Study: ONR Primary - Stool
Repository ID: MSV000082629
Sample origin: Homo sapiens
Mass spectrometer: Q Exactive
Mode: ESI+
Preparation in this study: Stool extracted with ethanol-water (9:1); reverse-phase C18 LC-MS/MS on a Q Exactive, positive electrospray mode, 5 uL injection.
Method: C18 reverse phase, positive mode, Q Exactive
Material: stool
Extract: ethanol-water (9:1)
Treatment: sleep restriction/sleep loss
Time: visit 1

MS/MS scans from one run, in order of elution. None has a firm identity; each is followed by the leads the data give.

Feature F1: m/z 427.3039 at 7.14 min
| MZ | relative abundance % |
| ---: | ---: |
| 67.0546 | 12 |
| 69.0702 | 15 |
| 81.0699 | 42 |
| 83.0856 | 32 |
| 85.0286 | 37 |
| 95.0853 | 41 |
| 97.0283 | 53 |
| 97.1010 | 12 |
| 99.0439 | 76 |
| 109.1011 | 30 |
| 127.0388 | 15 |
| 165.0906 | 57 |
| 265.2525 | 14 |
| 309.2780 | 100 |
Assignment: Candidate ion formulas, none certain: C24H43O6+, score 0.84. Top candidate: [M+H]+ of C24H42O6. Under C24H43O6+: peaks explained: 309.2780 C20H37O2+, 165.0906 C10H13O2+, 99.0439 C5H7O2+, 97.0283 C5H5O2+. Precursor loses C6H10O5 to 265.2525.

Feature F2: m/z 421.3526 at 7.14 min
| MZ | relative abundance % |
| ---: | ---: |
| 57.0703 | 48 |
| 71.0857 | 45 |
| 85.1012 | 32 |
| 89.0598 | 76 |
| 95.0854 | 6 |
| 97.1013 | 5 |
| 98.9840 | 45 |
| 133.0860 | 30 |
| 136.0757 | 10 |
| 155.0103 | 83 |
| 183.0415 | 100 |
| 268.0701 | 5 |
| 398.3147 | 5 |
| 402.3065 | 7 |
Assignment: Main product ions: 71.0857 C5H11+, 57.0703 C4H9+. Ion formula probably C23H49O6+.

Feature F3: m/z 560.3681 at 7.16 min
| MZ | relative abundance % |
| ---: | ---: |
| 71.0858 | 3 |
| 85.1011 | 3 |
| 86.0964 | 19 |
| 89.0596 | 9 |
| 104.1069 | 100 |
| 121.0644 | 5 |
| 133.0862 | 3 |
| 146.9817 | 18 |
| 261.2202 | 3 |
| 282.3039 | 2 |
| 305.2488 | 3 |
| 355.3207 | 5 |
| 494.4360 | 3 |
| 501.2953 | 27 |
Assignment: Fragments: 501.2953 C24H47NaO7P+, 146.9817 C2H5NaO4P+, 104.1069 C5H14NO+, 86.0964 C5H12N+. Probably LPC 19:0, C27H56NO7P, as [M+Na]+.

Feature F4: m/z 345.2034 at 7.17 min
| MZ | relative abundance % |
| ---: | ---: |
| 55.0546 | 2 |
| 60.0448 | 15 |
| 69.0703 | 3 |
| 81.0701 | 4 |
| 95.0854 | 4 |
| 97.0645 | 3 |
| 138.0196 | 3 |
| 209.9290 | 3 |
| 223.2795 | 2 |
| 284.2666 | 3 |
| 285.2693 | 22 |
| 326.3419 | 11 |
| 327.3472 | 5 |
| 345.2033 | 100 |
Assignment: Ion formula probably C19H30NaO4+. Another ion of the same compound would help confirm this.

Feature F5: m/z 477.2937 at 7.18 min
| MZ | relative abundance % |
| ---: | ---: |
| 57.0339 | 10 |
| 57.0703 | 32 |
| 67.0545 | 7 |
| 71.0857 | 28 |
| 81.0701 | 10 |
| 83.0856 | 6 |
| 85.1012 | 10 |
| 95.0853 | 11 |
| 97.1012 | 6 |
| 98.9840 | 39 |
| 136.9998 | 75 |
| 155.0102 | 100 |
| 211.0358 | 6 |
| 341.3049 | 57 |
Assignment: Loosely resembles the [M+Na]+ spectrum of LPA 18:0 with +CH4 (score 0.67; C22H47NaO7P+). Candidate ion formulas, none certain: C22H47NaO7P+, score 0.17. Fragments with one fitting formula: 95.0853 C7H11+, 85.1012 C6H13+, 83.0856 C6H11+, 81.0701 C6H9+, 71.0857 C5H11+, 67.0545 C5H7+, 57.0703 C4H9+, 57.0339 C3H5O+.

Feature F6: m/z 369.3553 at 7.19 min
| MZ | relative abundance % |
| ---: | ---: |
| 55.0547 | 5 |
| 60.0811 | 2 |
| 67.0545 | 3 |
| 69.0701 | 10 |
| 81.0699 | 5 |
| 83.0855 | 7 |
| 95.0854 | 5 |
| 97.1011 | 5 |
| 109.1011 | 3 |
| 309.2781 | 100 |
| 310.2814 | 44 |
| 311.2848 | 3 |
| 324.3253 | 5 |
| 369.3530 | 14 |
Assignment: Fragments with one fitting formula: 97.1011 C7H13+, 95.0854 C7H11+, 83.0855 C6H11+, 69.0701 C5H9+, 55.0547 C4H7+.

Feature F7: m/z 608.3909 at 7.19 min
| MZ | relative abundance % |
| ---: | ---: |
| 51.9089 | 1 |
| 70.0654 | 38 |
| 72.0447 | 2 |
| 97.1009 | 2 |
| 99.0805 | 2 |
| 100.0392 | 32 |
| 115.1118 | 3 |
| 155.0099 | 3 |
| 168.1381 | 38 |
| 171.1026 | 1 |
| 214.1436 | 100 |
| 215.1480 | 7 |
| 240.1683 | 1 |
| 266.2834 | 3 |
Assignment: Fragments with one fitting formula: 168.1381 C10H18NO+, 100.0392 C4H6NO2+, 70.0654 C4H8N+. Possible markers: 70.0654 (proline immonium).

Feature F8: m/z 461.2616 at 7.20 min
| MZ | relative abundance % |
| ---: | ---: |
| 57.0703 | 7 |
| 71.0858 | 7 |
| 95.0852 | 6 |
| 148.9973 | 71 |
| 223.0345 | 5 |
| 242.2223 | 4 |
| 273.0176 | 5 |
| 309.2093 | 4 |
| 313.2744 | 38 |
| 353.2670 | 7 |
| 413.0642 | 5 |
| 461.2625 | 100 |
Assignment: Fragments: 313.2744 C19H37O3+, 148.9973 C2H7NaO4P+. Tentatively CCCCCCCCCCCCCCCC(=O)OCC(O)COP(=O)(O)OCC or a related isomer (C21H43O7P, [M+Na]+). Class: Glycerophospholipids.
Candidates for C21H43O7P [M+Na]+, with the chance of each: 0.54 CCCCCCCCCCCCCCCC(=O)OCC(O)COP(=O)(O)OCC; 0.24 CCCCCCCCCCCCCCCC(=O)OCC(O)COP(=O)(OC)OC; 0.22 none of these

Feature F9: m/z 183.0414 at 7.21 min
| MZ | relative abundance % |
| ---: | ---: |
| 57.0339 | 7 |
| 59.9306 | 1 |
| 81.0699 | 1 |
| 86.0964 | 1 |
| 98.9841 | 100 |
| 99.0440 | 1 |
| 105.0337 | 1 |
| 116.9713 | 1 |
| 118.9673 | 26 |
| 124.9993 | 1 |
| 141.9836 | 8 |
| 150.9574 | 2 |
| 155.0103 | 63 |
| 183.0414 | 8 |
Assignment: Assigned ions: 155.0103 C3H8O5P+, 98.9841 H4O4P+, 57.0339 C3H5O+. Ion C5H12O5P+, likely [M+H]+ of C5H11O5P; structure open.
Candidates for C5H11O5P [M+H]+, with the chance of each: 0.18 ethyl oxiran-2-ylmethyl hydrogen phosphate, CCOP(=O)(O)OCC1CO1; 0.09 CCOP1(=O)OCC(CO)O1 (in silico); 0.03 CCOP1(=O)OCC(O)CO1 (in silico); 0.70 none of these

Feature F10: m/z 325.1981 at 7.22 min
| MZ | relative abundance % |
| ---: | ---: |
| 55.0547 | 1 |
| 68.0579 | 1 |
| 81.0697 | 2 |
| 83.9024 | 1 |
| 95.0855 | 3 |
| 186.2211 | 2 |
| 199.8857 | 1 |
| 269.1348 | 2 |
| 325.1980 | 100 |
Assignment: Tentatively dibutyl 2-butoxybutanedioate, CCCCOC(=O)CC(OCCCC)C(=O)OCCCC (C16H30O5, [M+Na]+). Another ion of the same compound would help confirm this.

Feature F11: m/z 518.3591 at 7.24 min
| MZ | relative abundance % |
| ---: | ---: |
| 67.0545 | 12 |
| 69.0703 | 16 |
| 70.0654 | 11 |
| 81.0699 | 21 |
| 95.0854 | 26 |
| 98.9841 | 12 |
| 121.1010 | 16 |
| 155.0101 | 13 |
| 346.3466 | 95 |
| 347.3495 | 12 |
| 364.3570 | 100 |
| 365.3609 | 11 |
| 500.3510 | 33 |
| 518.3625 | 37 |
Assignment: Peaks explained: 500.3510 C27H51NO5P+, 364.3570 C24H46NO+, 346.3466 C24H44N+. Tentatively the lipid LPE O-22:3 (C27H52NO6P, [M+H]+).

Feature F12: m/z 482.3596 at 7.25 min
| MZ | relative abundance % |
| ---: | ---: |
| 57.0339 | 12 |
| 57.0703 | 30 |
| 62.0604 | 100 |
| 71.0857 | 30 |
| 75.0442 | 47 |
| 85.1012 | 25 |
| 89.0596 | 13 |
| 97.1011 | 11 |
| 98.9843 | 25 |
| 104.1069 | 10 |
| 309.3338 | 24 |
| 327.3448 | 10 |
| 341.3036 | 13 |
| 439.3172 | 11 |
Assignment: Peaks explained: 98.9843 H4O4P+, 85.1012 C6H13+, 75.0442 C3H7O2+, 71.0857 C5H11+, 62.0604 C2H8NO+, 57.0703 C4H9+. Probably LPE O-19:0, C24H52NO6P, as [M+H]+.

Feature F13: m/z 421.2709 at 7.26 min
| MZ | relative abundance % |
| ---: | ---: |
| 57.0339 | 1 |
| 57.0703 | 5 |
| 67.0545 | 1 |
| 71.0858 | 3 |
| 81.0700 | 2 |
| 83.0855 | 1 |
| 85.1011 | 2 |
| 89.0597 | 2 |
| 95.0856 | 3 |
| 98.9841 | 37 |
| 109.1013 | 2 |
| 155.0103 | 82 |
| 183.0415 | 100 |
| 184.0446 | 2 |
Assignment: Ion formula probably C21H42O6P+. Possibly formed in the source.

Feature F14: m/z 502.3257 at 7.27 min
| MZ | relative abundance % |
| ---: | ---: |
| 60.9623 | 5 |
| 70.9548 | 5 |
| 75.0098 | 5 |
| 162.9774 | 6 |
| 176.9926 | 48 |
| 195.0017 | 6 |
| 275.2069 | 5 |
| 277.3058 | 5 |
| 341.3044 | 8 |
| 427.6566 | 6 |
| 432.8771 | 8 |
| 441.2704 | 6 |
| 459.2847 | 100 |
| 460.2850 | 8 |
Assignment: Main product ions: 459.2847 C22H45NaO6P+, 176.9926 C3H7NaO5P+. Ion formula probably C24H50NNaO6P+.

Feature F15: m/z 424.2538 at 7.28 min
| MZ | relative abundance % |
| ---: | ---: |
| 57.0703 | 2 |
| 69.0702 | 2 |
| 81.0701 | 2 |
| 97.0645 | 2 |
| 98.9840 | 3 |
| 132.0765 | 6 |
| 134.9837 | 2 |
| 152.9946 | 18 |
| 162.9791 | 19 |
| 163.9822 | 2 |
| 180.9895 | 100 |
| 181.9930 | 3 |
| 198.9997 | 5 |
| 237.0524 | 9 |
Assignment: Ion formula probably C20H40O7P+. What was isolated is the M+1 isotope of that ion.

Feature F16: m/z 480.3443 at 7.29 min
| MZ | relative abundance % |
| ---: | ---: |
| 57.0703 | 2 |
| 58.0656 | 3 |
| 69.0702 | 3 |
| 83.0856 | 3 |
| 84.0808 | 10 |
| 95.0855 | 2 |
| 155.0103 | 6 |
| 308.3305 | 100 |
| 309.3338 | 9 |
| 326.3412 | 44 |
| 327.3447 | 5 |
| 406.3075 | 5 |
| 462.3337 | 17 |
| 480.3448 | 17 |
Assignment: Peaks explained: 462.3337 C24H49NO5P+, 326.3412 C21H44NO+, 308.3305 C21H42N+. Probably LPE O-19:1, C24H50NO6P, as [M+H]+.

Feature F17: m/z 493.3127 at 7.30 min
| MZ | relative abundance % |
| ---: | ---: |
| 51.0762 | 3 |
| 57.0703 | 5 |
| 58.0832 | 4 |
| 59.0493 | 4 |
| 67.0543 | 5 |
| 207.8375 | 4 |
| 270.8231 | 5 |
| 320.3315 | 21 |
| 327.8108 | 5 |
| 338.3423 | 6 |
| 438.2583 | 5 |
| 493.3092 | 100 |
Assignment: Fragments with one fitting formula: 67.0543 C5H7+, 59.0493 C3H7O+, 57.0703 C4H9+.

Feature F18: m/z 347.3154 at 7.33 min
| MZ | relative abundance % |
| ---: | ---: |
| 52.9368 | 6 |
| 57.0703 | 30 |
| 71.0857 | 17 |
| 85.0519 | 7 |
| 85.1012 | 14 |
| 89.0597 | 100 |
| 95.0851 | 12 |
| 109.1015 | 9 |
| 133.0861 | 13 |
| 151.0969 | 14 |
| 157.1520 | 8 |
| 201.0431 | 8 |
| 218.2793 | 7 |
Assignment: Assigned ions: 85.1012 C6H13+, 71.0857 C5H11+, 57.0703 C4H9+. Tentatively 2-[2-(2-tetradecoxyethoxy)ethoxy]ethanol, CCCCCCCCCCCCCCOCCOCCOCCO or a related isomer (C20H42O4, [M+H]+). Class: Organooxygen compounds.
Candidates for C20H42O4 [M+H]+, with the chance of each: 0.40 2-[2-(2-tetradecoxyethoxy)ethoxy]ethanol, CCCCCCCCCCCCCCOCCOCCOCCO; 0.60 none of these

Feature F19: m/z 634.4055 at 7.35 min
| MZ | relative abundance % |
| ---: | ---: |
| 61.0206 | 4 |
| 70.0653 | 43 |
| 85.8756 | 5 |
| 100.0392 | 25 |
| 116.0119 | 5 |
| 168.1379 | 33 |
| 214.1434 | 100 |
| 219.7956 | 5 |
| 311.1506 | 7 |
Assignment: Candidate ion formulas, none certain: C32H61NO9P+, score 0.39. Fragments with one fitting formula: 100.0392 C4H6NO2+, 70.0653 C4H8N+. Possible markers: 70.0653 (proline immonium).

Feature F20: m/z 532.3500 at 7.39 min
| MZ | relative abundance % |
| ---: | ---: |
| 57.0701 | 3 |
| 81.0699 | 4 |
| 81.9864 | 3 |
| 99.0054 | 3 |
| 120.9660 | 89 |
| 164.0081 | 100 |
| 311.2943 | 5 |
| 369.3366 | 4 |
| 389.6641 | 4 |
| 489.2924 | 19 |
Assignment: Peaks explained: 164.0081 C2H8NNaO4P+, 81.0699 C6H9+. [M+Na]+ of C29H52NO4P, probably CC(C)CCCC(C)C1CCC2C3CC=C4CC(OP(=O)(O)OCCN)CCC4(C)C3CCC12C. Some main peaks are unassigned, so the spectrum may be mixed.

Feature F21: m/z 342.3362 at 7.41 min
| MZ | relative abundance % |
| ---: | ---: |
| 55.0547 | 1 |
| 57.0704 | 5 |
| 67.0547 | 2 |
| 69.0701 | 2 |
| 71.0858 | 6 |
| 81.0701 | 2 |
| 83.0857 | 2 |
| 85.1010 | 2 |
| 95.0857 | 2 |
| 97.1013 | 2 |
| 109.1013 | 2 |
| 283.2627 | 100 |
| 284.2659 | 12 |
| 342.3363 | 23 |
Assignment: Likely hexadecanoylcholine, CCCCCCCCCCCCCCCC(=O)OCC[N+](C)(C)C or a close isomer (C21H44NO2, [M]+). Class: Organonitrogen compounds.
Candidates for C21H44NO2 [M]+, with the chance of each: 0.71 hexadecanoylcholine, CCCCCCCCCCCCCCCC(=O)OCC[N+](C)(C)C; 0.29 none of these

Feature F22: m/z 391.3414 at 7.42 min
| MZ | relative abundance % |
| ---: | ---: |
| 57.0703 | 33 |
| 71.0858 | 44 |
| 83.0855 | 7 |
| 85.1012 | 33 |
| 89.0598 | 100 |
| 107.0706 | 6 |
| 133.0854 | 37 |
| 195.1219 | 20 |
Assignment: Assigned ions: 195.1219 C8H19O5+, 107.0706 C4H11O3+, 85.1012 C6H13+, 83.0855 C6H11+, 71.0858 C5H11+, 57.0703 C4H9+. Tentatively 2-[2-[2-(2-tetradecoxyethoxy)ethoxy]ethoxy]ethanol, CCCCCCCCCCCCCCOCCOCCOCCOCCO or a related isomer (C22H46O5, [M+H]+). Class: Organooxygen compounds.
Candidates for C22H46O5 [M+H]+, with the chance of each: 0.65 2-[2-[2-(2-tetradecoxyethoxy)ethoxy]ethoxy]ethanol, CCCCCCCCCCCCCCOCCOCCOCCOCCO; 0.35 none of these

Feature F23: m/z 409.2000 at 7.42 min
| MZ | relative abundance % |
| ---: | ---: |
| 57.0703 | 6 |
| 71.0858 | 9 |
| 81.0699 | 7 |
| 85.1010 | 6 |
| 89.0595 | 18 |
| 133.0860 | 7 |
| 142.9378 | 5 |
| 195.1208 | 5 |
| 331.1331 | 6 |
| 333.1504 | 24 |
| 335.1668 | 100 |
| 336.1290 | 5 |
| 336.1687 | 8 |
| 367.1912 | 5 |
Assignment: Fragments with one fitting formula: 133.0860 C6H13O3+, 89.0595 C4H9O2+, 85.1010 C6H13+, 81.0699 C6H9+, 71.0858 C5H11+, 57.0703 C4H9+. Possible markers: 89.0595 (polyethylene glycol unit).

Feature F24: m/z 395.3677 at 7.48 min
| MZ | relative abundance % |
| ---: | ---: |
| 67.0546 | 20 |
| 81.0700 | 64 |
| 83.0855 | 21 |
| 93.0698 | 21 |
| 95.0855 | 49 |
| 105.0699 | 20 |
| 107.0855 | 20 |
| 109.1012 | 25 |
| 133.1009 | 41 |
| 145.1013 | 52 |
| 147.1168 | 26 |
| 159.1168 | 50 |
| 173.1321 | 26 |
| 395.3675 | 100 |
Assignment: Fragment formulas: 159.1168 C12H15+, 145.1013 C11H13+, 95.0855 C7H11+, 81.0700 C6H9+. Ion C29H47+, likely [M+H-2H2O]+ of C29H50O2; structure open. Class: Steroids and steroid derivatives.

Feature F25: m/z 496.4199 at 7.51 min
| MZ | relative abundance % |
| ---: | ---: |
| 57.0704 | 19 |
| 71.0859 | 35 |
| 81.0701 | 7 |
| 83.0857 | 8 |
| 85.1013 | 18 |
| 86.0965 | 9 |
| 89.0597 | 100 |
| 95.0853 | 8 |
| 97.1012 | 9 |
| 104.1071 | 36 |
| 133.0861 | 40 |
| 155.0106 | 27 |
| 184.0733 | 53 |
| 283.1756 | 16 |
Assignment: Fragments with one fitting formula: 133.0861 C6H13O3+, 104.1071 C5H14NO+, 97.1012 C7H13+, 89.0597 C4H9O2+, 86.0965 C5H12N+, 85.1013 C6H13+, 71.0859 C5H11+, 57.0704 C4H9+. Possible markers: 133.0861 (polyethylene glycol unit), 104.1071 (choline), 89.0597 (polyethylene glycol unit).

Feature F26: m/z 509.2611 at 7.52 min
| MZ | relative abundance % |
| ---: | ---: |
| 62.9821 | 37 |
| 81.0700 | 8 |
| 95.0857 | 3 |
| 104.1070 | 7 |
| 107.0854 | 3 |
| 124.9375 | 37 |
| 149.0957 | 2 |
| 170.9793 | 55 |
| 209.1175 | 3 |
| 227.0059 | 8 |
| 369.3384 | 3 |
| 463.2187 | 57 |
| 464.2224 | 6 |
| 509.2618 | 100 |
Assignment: Precursor loses C2H6O to 463.2187. Fragments with one fitting formula: 107.0854 C8H11+, 104.1070 C5H14NO+, 81.0700 C6H9+.

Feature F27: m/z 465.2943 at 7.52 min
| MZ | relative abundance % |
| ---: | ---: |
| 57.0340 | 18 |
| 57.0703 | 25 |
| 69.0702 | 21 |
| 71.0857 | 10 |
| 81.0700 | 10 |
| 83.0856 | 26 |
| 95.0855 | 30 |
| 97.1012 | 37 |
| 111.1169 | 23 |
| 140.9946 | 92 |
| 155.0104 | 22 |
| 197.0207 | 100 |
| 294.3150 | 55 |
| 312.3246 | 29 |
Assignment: Fragments with one fitting formula: 111.1169 C8H15+, 97.1012 C7H13+, 95.0855 C7H11+, 83.0856 C6H11+, 71.0857 C5H11+, 69.0702 C5H9+, 57.0703 C4H9+, 57.0340 C3H5O+.

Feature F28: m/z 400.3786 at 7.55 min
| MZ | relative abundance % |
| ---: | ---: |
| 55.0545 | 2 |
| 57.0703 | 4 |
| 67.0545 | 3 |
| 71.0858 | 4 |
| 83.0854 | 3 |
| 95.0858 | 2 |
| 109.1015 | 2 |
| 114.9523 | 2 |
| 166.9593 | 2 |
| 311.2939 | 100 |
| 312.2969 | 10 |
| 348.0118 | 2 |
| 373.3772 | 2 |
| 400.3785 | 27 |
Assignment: Fragments: 311.2939 C20H39O2+, 57.0703 C4H9+. Ion C24H50NO3+, likely [M]+ of C24H50NO3; structure open.
Candidates for C24H50NO3 [M]+, with the chance of each: 0.49 2-hydroxyethyl-dimethyl-(2-octadecanoyloxyethyl)azanium, CCCCCCCCCCCCCCCCCC(=O)OCC[N+](C)(C)CCO; 0.51 none of these

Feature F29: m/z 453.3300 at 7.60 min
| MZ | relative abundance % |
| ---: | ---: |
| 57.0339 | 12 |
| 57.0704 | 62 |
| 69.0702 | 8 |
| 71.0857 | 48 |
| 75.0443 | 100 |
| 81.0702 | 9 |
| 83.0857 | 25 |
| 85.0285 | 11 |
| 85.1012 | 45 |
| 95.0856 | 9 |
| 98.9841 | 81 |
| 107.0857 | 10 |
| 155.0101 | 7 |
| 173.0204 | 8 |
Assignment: Fragments with one fitting formula: 107.0857 C8H11+, 85.1012 C6H13+, 85.0285 C4H5O2+, 83.0857 C6H11+, 75.0443 C3H7O2+, 71.0857 C5H11+, 57.0704 C4H9+, 57.0339 C3H5O+.
